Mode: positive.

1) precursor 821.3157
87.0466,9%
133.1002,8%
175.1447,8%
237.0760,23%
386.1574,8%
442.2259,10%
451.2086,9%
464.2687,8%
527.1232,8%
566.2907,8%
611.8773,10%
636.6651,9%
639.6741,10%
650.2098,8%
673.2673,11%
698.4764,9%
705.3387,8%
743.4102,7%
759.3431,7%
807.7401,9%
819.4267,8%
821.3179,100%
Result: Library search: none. Formula: undetermined. RT 273 s.

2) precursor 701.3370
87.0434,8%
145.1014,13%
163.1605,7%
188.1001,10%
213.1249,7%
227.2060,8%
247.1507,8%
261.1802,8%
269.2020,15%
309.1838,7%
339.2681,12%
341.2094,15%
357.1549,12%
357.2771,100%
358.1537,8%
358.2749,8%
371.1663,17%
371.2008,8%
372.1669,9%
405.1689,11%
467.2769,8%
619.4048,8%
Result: Best ion formula, uncertain: C34H53O15+. This ion alone may not settle the call. RT 325 s.

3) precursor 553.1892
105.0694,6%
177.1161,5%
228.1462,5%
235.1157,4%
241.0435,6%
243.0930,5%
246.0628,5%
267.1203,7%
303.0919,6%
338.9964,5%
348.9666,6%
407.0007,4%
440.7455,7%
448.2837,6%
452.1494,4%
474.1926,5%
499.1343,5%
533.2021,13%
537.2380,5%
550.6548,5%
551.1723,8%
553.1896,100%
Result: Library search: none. Formula: undetermined. Small ions: 105.0694 C8H9+. RT 153 s.

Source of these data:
Species: Homo sapiens
Instrument: maXis impact HD
Study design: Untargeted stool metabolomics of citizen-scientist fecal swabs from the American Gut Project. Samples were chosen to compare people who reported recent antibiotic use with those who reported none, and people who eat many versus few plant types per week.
Material: stool (fecal swab)
Extract: 90% ethanol-water
Method: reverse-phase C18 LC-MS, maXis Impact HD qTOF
Project: American Gut Phase 1 - Metabolomics
